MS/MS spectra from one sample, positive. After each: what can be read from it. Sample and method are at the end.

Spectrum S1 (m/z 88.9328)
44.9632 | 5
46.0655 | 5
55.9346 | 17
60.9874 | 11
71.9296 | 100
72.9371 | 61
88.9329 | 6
Likely inorganic or metal-containing ion.

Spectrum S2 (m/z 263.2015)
55.0543 | 69 (C4H7+)
57.0698 | 24 (C4H9+)
69.0701 | 32 (C5H9+ (loss of C12H18O2))
81.0695 | 60 (C6H9+ (loss of C11H18O2))
85.0652 | 71 (C5H9O+ (loss of C12H18O))
93.0700 | 30 (C7H9+ (loss of C10H18O2))
95.0860 | 100 (C7H11+ (loss of C10H16O2))
105.0694 | 66 (C8H9+ (loss of C9H18O2))
107.0848 | 71 (C8H11+ (loss of C9H16O2))
121.1008 | 64 (C9H13+ (loss of C8H14O2))
123.1163 | 25 (C9H15+ (loss of C8H12O2))
127.0741 | 71 (C7H11O2+ (loss of C10H16))
135.1160 | 42 (C10H15+ (loss of C7H12O2))
157.8743 | 91
172.8614 | 32
201.1633 | 27 (C15H21+ (loss of C2H6O2))
201.8652 | 83
203.1780 | 39 (C15H23+ (loss of C2H4O2))
Best ion formula, uncertain: C17H27O2+.
Chance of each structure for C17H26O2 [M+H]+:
  C=C1C(=O)OC2(C)CCC3C(C)(C)CCCC3(C)C12: 15%
  something else: 85%

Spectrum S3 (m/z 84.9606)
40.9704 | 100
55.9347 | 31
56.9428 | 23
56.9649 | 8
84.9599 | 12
Likely inorganic or metal-containing ion.

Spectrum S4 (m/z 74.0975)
42.0340 | 6
44.0501 | 11 (C2H6N+ (loss of C2H6))
46.0660 | 100 (C2H8N+ (loss of C2H4))
56.9349 | 11
Composition C4H12N+; not identified further. Class: Organonitrogen compounds.

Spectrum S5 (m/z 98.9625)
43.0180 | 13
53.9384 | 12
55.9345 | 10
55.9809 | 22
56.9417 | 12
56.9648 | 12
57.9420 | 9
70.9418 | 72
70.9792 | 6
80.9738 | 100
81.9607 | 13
Likely inorganic or metal-containing ion.

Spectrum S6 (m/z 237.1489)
43.0541 | 41 (C3H7+ (loss of C11H14O3))
55.0543 | 32 (C4H7+ (loss of C10H14O3))
56.9648 | 40
57.0693 | 31 (C4H9+ (loss of C10H12O3))
71.0845 | 29 (C5H11+ (loss of C9H10O3))
93.0693 | 23 (C7H9+ (loss of C7H12O3))
95.0473 | 24
95.0853 | 90 (C7H11+ (loss of C7H10O3))
102.9311 | 26
107.0474 | 26
107.0865 | 31 (C8H11+ (loss of C6H10O3))
111.0812 | 33 (C7H11O+ (loss of C7H10O2))
121.1012 | 31 (C9H13+ (loss of C5H8O3))
122.9844 | 25
135.0783 | 53
164.0109 | 33
177.1269 | 100 (C12H17O+ (loss of C2H4O2))
181.0868 | 38 (C10H13O3+ (loss of C4H8))
Best ion formula, uncertain: C14H21O3+.

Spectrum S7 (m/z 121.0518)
52.0182 | 4 (C3H2N+ (loss of C2H3N3))
67.0291 | 17 (C3H3N2+ (loss of C2H2N2))
77.0380 | 4
94.0396 | 60 (C4H4N3+ (loss of HCN))
121.0505 | 100 (precursor)
Likely Purine, c1ncc2nc[nH]c2n1 (C5H4N4, [M+H]+).
Chance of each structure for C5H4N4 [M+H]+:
  Purine, c1ncc2nc[nH]c2n1: 86%
  something else: 14%

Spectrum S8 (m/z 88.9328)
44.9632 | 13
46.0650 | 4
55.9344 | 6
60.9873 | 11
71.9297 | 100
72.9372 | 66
Likely inorganic or metal-containing ion.

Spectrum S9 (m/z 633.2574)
162.0804 | 2
174.0929 | 2
205.0947 | 2
287.1425 | 1
299.1383 | 35 (C17H19N2O3+)
300.1452 | 4 (C14H22NO6+)
301.1173 | 4 (C16H17N2O4+)
327.1292 | 4 (C13H19N4O6+)
399.1484 | 3
411.1553 | 2
427.1475 | 11
428.1570 | 3
429.1651 | 9
515.2292 | 2
597.2334 | 2 (C33H33N4O7+ (loss of 2 H2O))
615.2438 | 2 (C33H35N4O8+ (loss of H2O))
633.2533 | 100 (precursor)
Best ion formula, uncertain: C33H37N4O9+.

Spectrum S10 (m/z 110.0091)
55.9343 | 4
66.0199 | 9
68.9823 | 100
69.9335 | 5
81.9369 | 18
Likely inorganic or metal-containing ion.

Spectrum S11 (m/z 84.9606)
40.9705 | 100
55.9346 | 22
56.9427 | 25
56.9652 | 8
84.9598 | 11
Likely inorganic or metal-containing ion.

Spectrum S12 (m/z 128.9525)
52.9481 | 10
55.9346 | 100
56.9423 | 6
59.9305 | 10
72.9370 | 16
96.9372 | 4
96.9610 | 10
Likely inorganic or metal-containing ion.

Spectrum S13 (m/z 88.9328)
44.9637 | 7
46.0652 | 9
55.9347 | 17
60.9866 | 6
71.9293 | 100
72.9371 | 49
Likely inorganic or metal-containing ion.

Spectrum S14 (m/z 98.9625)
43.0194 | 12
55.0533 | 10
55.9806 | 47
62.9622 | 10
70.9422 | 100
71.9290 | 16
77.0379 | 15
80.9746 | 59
Likely inorganic or metal-containing ion.

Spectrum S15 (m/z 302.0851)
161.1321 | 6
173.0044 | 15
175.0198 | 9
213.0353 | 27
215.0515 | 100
Formula candidates: C16H16NO3S+, score 0.48.

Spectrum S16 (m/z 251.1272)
57.0703 | 8 (C4H9+ (loss of C10H10O4))
135.0441 | 7 (C8H7O2+ (loss of C6H12O2))
139.0388 | 16 (C7H7O3+ (loss of C7H12O))
153.0545 | 30 (C8H9O3+ (loss of C6H10O))
209.1171 | 100 (C12H17O3+ (loss of C2H2O))
Ion C14H19O4+, likely [M+H]+ of C14H18O4; structure open.

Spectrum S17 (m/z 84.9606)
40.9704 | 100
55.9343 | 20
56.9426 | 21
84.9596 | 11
Likely inorganic or metal-containing ion.

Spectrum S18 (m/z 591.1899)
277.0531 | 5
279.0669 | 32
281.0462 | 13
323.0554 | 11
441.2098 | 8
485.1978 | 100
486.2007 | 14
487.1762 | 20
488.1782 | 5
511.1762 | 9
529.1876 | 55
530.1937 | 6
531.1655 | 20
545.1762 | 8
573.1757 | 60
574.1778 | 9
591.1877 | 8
Formula candidates: C32H31O11+, score 0.76; C25H36O14P+, score 0.19. If right, neutral C32H30O11, [M+H]+. If C32H31O11+: fragment formulas: 573.1757 C32H29O10+, 545.1762 C31H29O9+, 531.1655 C30H27O9+, 529.1876 C31H29O8+, 511.1762 C31H27O7+, 487.1762 C29H27O7+, 485.1978 C30H29O6+, 323.0554 C18H11O6+, 281.0462 C16H9O5+, 279.0669 C17H11O4+, 277.0531 C10H13O9+. Mass differences fit H2O to 573.1757, C2H4O2 to 531.1655.

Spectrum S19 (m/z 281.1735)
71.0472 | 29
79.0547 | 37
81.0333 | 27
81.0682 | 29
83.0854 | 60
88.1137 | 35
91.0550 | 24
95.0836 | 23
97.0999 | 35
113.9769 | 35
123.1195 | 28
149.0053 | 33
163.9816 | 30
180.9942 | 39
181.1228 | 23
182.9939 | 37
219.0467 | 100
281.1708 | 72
Small ions: 97.0999 C7H13+, 91.0550 C7H7+, 83.0854 C6H11+, 79.0547 C6H7+.

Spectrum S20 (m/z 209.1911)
41.0388 | 53 (C3H5+ (loss of C11H20O))
43.0183 | 76 (C2H3O+ (loss of C12H22))
43.0546 | 58 (C3H7+ (loss of C11H18O))
57.0703 | 100 (C4H9+ (loss of C10H16O))
59.0493 | 30 (C3H7O+ (loss of C11H18))
69.0700 | 40 (C5H9+ (loss of C9H16O))
83.0854 | 22 (C6H11+ (loss of C8H14O))
93.0704 | 25 (C7H9+ (loss of C7H16O))
95.0853 | 40 (C7H11+ (loss of C7H14O))
107.0856 | 27 (C8H11+ (loss of C6H14O))
125.0961 | 28 (C8H13O+ (loss of C6H12))
135.0438 | 55
135.1170 | 27 (C10H15+ (loss of C4H10O))
139.0390 | 55
153.0546 | 41
153.1275 | 23 (C10H17O+ (loss of C4H8))
167.1428 | 21 (C11H19O+ (loss of C3H6))
209.1906 | 31 (precursor)
Ion C14H25O+, likely [M+H]+ of C14H24O; structure open.

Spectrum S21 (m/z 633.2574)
205.0963 | 2 (C11H13N2O2+)
255.1122 | 1 (C15H15N2O2+)
299.1386 | 24 (C17H19N2O3+)
300.1424 | 2
301.1177 | 3 (C16H17N2O4+)
317.1122 | 1 (C16H17N2O5+)
327.1331 | 2 (C18H19N2O4+)
333.1433 | 1 (C17H21N2O5+)
427.1496 | 6
428.1527 | 1
429.1651 | 7
515.2252 | 1
615.2413 | 1 (C33H35N4O8+ (loss of H2O))
633.2550 | 100 (precursor)
Best ion formula, uncertain: C33H37N4O9+.

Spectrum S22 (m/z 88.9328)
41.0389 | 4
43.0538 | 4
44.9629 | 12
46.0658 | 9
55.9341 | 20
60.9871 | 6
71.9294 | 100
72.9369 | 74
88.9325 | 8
Likely inorganic or metal-containing ion.

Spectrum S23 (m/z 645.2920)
295.1071 | 38 (C17H15N2O3+)
296.1105 | 5
462.2014 | 24
492.2100 | 5 (C27H30N3O6+ (loss of C8H11NO2))
494.2270 | 50 (C27H32N3O6+ (loss of C8H9NO2))
495.2306 | 7
537.2493 | 6
581.2382 | 100 (C33H33N4O6+ (loss of C2H8O2))
582.2382 | 17
599.2480 | 21 (C33H35N4O7+ (loss of C2H6O))
613.2635 | 28 (C34H37N4O7+ (loss of CH4O))
Best ion formula, uncertain: C35H41N4O8+. Class: Tetrapyrroles and derivatives.

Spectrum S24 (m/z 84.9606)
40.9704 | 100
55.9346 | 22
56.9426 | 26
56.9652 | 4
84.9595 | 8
Likely inorganic or metal-containing ion.

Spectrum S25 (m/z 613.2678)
251.1194 | 5 (C16H15N2O+)
253.0968 | 12 (C15H13N2O2+)
295.1072 | 73 (C17H15N2O3+)
296.1112 | 5
297.1222 | 16 (C17H17N2O3+)
299.1388 | 4 (C17H19N2O3+)
312.1078 | 5 (C14H18NO7+)
315.1319 | 4
327.1337 | 21 (C18H19N2O4+)
376.1683 | 4
510.9570 | 4
522.2270 | 9
537.2463 | 19
581.2396 | 100 (C33H33N4O6+ (loss of CH4O))
582.2401 | 28
613.2620 | 55 (precursor)
Ion C34H37N4O7+, likely [M+H]+ of C34H36N4O7; structure open.

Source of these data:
Organism: Homo sapiens
MS platform: 6545 Q-TOF LC/MS
Dose: 25 uL injection
Dataset: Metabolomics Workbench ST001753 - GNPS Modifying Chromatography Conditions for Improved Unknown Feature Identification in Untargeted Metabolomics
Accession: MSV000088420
